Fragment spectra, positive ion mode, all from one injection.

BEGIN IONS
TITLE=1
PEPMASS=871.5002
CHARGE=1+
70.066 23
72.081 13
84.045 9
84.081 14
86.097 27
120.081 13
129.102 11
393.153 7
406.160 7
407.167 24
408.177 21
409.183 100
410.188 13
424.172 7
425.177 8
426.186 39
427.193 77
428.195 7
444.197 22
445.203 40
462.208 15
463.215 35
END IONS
Low-mass fragments fit 120.081 C8H10N+, 86.097 C5H12N+, 84.081 C5H10N+, 84.045 C4H6NO+, 72.081 C4H10N+, 70.066 C4H8N+. Retention time: 4.9 min.

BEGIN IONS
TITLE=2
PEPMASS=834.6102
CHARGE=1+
70.066 10 C4H8N+
72.081 7 C4H10N+
84.045 4
84.081 5 C5H10N+
86.097 14 C5H12N+
120.081 5 C8H10N+
129.102 5
136.076 4
159.117 3
199.149 2
209.132 2
213.164 5 C16H21+
241.195 3
245.154 5 C16H21O2+
319.242 7 C24H31+
337.253 6 C24H33O+
355.264 100 C24H35O2+
356.267 10
373.274 51 C24H37O3+
374.279 6
391.287 3
426.322 7 C24H44NO5+
END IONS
Ion formula probably C48H84NO10+. This ion alone may not settle the call. Estimated probability 0.85. Retention time: 4.9 min.

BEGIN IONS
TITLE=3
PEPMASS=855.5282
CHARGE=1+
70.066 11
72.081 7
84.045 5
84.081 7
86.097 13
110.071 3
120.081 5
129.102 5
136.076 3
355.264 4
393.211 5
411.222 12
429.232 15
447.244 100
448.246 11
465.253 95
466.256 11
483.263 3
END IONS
Low-mass fragments fit 120.081 C8H10N+, 86.097 C5H12N+, 84.081 C5H10N+, 72.081 C4H10N+, 70.066 C4H8N+. Retention time: 4.9 min.

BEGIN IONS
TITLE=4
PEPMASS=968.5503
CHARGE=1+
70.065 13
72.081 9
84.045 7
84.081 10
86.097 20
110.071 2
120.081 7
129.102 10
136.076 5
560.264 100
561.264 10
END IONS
Low-mass fragments fit 136.076 C8H10NO+, 120.081 C8H10N+, 86.097 C5H12N+, 84.081 C5H10N+, 84.045 C4H6NO+, 72.081 C4H10N+, 70.065 C4H8N+. Retention time: 4.9 min.

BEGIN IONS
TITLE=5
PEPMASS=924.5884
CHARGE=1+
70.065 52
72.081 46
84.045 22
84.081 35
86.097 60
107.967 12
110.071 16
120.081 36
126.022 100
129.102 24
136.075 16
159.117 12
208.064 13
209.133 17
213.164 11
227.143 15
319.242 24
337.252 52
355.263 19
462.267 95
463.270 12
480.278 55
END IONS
Low-mass fragments fit 159.117 C12H15+, 120.081 C8H10N+, 110.071 C5H8N3+, 86.097 C5H12N+, 84.081 C5H10N+, 84.045 C4H6NO+, 72.081 C4H10N+, 70.065 C4H8N+. Retention time: 4.9 min.

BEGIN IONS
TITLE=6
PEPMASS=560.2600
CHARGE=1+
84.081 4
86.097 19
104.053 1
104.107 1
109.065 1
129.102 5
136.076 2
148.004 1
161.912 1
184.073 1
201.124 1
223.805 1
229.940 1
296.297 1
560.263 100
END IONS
Low-mass fragments fit 136.076 C8H10NO+, 86.097 C5H12N+, 84.081 C5H10N+. Retention time: 4.9 min.

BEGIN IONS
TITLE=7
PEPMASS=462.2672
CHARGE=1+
95.086 10 C7H11+
107.086 11 C8H11+
119.086 10 C9H11+
126.022 100 C2H8NO3S+
131.086 9 C10H11+
133.101 10 C10H13+
145.101 12 C11H13+
157.102 12 C12H13+
159.117 19 C12H15+
171.117 9 C13H15+
185.133 14 C14H17+
199.148 21 C15H19+
208.064 26 C7H14NO4S+
209.133 38 C16H17+
211.148 10 C16H19+
213.164 17 C16H21+
227.144 32 C16H19O+
227.179 16 C17H23+
241.196 10 C18H25+
319.242 41 C24H31+
337.253 66 C24H33O+
462.268 51 C26H40NO4S+ precursor
END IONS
Ion formula probably C26H40NO4S+. Estimated probability 0.64. Retention time: 4.9 min.

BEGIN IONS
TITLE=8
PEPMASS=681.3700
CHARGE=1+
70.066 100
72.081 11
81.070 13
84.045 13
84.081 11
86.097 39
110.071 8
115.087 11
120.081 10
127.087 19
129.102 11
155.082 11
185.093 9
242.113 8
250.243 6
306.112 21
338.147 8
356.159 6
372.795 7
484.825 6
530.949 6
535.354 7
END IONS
Low-mass fragments fit 155.082 C7H11N2O2+, 127.087 C6H11N2O+, 120.081 C8H10N+, 115.087 C5H11N2O+, 110.071 C5H8N3+, 86.097 C5H12N+, 84.081 C5H10N+, 84.045 C4H6NO+, 81.070 C6H9+, 72.081 C4H10N+, 70.066 C4H8N+. Retention time: 5.0 min.

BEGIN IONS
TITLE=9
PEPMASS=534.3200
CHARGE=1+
86.097 14 C5H12N+
104.107 100 C5H14NO+
146.982 15 C2H5NaO4P+
184.074 12
475.244 35 C21H41NaO8P+ loss of C3H9N
534.317 3 C24H50NNaO8P+ precursor
END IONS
Tentatively the lipid LPC 16:0;O (C24H50NO8P, [M+Na]+). Estimated probability 0.97. Retention time: 5.0 min.

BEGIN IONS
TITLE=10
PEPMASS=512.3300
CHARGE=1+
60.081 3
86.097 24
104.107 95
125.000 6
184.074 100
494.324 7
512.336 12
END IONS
Low-mass fragments fit 104.107 C5H14NO+, 86.097 C5H12N+. Retention time: 5.0 min.

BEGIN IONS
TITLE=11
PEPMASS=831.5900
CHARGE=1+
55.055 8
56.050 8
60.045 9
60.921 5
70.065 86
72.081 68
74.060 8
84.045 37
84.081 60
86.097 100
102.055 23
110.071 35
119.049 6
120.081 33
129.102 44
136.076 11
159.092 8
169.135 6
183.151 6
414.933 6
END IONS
Low-mass fragments fit 159.092 C10H11N2+, 136.076 C8H10NO+, 120.081 C8H10N+, 110.071 C5H8N3+, 102.055 C4H8NO2+, 86.097 C5H12N+, 84.081 C5H10N+, 84.045 C4H6NO+, 74.060 C3H8NO+, 72.081 C4H10N+, 70.065 C4H8N+, 60.045 C2H6NO+, 56.050 C3H6N+, 55.055 C4H7+. Retention time: 5.1 min.

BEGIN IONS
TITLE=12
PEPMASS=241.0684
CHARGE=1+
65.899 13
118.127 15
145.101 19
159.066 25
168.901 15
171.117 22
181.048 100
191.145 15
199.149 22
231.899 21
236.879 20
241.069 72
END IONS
Tentatively triacetin, CC(=O)OCC(COC(C)=O)OC(C)=O (C9H14O6, [M+Na]+). Retention time: 5.1 min.

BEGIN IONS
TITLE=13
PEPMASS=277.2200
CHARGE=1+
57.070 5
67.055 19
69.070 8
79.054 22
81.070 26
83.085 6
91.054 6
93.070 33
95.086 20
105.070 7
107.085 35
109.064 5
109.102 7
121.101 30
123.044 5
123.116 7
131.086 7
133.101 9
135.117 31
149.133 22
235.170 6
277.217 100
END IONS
Low-mass fragments fit 69.070 C5H9+, 67.055 C5H7+, 57.070 C4H9+. Candidate ion formulas, none certain: C15H33O2S+, score 0.19. Retention time: 5.1 min.

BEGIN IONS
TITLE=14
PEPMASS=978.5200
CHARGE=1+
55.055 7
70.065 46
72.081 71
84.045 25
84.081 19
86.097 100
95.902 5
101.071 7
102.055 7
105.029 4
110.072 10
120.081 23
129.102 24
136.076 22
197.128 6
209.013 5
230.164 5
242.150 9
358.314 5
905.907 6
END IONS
Low-mass fragments fit 136.076 C8H10NO+, 120.081 C8H10N+, 110.072 C5H8N3+, 102.055 C4H8NO2+, 101.071 C4H9N2O+, 86.097 C5H12N+, 84.081 C5H10N+, 84.045 C4H6NO+, 72.081 C4H10N+, 70.065 C4H8N+, 55.055 C4H7+. Retention time: 5.1 min.

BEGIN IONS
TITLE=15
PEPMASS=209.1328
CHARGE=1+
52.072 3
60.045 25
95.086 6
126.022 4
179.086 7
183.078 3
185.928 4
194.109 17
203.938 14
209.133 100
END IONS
Ion formula probably C16H17+. A better scan would help confirm this. Retention time: 5.1 min.

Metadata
Source: Mus musculus
Acquired on: Q Exactive
Preparation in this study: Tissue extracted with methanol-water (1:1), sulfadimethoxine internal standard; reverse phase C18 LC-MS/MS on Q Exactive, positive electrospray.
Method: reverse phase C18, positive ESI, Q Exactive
Extract: methanol-water (1:1)
Study: ABX 3D Mouse Plates 1-16
Tags: 3DMouse
